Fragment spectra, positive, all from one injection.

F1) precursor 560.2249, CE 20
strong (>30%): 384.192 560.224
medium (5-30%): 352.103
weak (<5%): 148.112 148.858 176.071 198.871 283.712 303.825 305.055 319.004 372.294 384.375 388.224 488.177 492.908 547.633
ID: Tentative formulas, best first: C27H34N3O10+ (score 0.16, explains 51%). Mass differences fit C6H8O6 to 384.192.

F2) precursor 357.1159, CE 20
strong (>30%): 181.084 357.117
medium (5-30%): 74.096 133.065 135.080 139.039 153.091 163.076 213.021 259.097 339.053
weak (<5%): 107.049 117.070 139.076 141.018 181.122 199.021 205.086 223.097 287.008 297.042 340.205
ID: Tentative composition C14H22NaO9+. (p = 0.57).
Peaks:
133.065: C9H9O+
135.080: C9H11O+
139.039: C7H7O3+
153.091: C9H13O2+
163.076: C10H11O2+
181.084: C8H14NaO3+
199.021: C6H8NaO6+
205.086: C12H13O3+
223.097: C12H15O4+
357.117: C14H22NaO9+ (precursor)

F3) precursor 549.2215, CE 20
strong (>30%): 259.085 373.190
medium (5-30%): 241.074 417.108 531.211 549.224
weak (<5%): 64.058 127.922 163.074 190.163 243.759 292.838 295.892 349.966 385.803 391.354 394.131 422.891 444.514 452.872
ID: Tentative formulas, best first: C28H34N2NaO8+ (score 0.57, explains 54%); C21H41O14S+ (score 0.09, explains 54%). If right, neutral C28H34N2O8, [M+Na]+. Assuming C28H34N2NaO8+: peaks explained: 531.211 C28H32N2NaO7+, 417.108 C21H18N2NaO6+, 373.190 C22H26N2NaO2+, 259.085 C15H12N2NaO+, 241.074 C15H10N2Na+. Mass differences fit C6H8O6 to 373.190.

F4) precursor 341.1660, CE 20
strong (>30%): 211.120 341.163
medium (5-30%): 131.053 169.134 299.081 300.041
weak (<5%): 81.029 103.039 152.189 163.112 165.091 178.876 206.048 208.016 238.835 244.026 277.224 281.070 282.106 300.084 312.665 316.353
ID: By mass alone: 169.134 C9H17N2O+, 163.112 C11H15O+, 103.039 C4H7O3+.

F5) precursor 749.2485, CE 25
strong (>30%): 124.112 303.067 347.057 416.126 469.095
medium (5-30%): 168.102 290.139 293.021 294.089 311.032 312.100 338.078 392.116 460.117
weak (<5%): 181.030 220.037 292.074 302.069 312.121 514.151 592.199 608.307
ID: By mass alone: 168.102 C9H14NO2+, 124.112 C8H14N+.

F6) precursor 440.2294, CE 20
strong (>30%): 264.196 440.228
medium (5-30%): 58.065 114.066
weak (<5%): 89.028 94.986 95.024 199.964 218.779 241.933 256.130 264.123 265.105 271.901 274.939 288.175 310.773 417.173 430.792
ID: Ion formula C22H34NO8+; adduct and structure open. Likely class: Organooxygen compounds. A better scan would help confirm this. (p = 0.96).
Chance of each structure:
CN(C)CC(c1ccc(OC2OC(C(=O)O)C(O)C(O)C2O)cc1)C1(O)CCCCC1 as [M+H]+ (0.24)
COc1cccc(C2(O)CCCCC2C[N+](C)(C)C2OC(C(=O)O)C(O)C(O)C2O)c1 as [M]+ (0.05)
COc1cccc(C2(OC3OC(C(=O)O)C(O)C(O)C3O)CCCCC2CN(C)C)c1 as [M+H]+ (in silico) (0.05)
other (0.66)
Peaks:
58.065: C3H8N+
264.123: C14H18NO4+
264.196: C16H26NO2+
288.175: C21H22N+
440.228: C22H34NO8+ (precursor)

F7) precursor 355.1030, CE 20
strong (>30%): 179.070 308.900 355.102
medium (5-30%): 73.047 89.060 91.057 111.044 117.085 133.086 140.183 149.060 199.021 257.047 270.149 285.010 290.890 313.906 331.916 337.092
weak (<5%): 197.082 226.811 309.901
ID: Tentative composition C16H19O9+.

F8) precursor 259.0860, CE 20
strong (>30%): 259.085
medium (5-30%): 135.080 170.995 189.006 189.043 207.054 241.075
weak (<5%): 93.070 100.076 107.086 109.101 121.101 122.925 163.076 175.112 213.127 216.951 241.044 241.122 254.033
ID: Mass differences fit H2O to 241.075. By mass alone: 135.080 C9H11O+, 121.101 C9H13+, 109.101 C8H13+, 107.086 C8H11+, 100.076 C5H10NO+, 93.070 C7H9+.

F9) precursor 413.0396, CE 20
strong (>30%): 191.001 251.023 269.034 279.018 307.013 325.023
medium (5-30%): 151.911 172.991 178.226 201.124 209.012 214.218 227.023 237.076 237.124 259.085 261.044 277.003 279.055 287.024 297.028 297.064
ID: Tentative formulas, best first: C13H17O13S+ (score 0.15, explains 79%).

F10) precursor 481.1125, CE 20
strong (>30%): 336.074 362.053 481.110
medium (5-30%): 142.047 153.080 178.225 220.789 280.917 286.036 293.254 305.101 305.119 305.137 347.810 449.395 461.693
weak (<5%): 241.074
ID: Likely formula C16H22N6O8S ([M+Na]+, ion C16H22N6NaO8S+). Likely class: Purine nucleosides. (p = 0.83).
Chance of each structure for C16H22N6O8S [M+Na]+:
CSc1nc(NC(=O)NC(C(=O)O)C(C)O)c2ncn(C3OC(CO)C(O)C3O)c2n1 (0.48)
CSc1nc(NC(=O)NC(C(=O)O)C(C)O)c2ncn(C3(CO)OCC(O)C3O)c2n1 (0.03)
other (0.49)
Peaks:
142.047: C4H9NNaO3+
336.074: C11H15N5NaO4S+
362.053: C12H13N5NaO5S+
481.110: C16H22N6NaO8S+ (precursor)

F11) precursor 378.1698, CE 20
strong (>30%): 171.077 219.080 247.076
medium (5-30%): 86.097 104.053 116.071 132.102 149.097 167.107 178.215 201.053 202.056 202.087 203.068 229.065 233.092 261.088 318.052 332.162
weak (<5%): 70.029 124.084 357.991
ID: Tentative composition C15H28N3O6S+. (p = 0.59).
Chance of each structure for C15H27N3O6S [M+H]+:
Asp-Met-Leu, CSCCC(NC(=O)C(N)CC(=O)O)C(=O)NC(CC(C)C)C(=O)O (0.20)
Met-Asp-Leu, CSCCC(N)C(=O)NC(CC(=O)O)C(=O)NC(CC(C)C)C(=O)O (0.14)
Asp-Met-Ile, CCC(C)C(NC(=O)C(CCSC)NC(=O)C(N)CC(=O)O)C(=O)O (0.11)
Met-Asp-Ile, CCC(C)C(NC(=O)C(CC(=O)O)NC(=O)C(N)CCSC)C(=O)O (0.06)
other (0.49)
Peaks:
70.029: C3H4NO+
86.097: C5H12N+
104.053: C4H10NS+
116.071: C5H10NO2+
132.102: C6H14NO2+
149.097: C10H13O+
167.107: C10H15O2+
171.077: C7H11N2O3+
202.056: C11H10N2S+•
202.087: C12H12NO2+
219.080: C8H15N2O3S+
229.065: C9H13N2O3S+
233.092: C12H13N2O3+
247.076: C9H15N2O4S+

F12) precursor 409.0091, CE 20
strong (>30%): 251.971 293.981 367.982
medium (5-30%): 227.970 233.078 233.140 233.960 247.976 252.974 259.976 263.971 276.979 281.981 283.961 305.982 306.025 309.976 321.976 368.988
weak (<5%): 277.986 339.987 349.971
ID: Likely inorganic or metal-containing ion. (p = 0.80).

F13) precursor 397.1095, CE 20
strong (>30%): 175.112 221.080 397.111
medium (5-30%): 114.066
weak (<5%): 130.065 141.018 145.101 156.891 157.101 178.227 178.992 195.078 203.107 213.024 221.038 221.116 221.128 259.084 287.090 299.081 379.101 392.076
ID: By mass alone: 157.101 C12H13+, 145.101 C11H13+, 141.018 C6H5O4+, 130.065 C9H8N+, 114.066 C4H8N3O+.

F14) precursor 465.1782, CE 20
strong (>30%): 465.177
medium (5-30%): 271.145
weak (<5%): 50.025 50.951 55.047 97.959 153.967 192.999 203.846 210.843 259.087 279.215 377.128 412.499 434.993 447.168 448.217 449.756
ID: Tentative formulas, best first: C18H36NaO8P2+ (score 0.12, explains 41%). Mass differences fit H2O to 447.168.

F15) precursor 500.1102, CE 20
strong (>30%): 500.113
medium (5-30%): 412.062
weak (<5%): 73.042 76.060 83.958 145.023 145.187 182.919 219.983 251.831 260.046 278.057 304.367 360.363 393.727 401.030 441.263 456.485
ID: No annotation.

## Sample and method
Study organism: Homo sapiens
Data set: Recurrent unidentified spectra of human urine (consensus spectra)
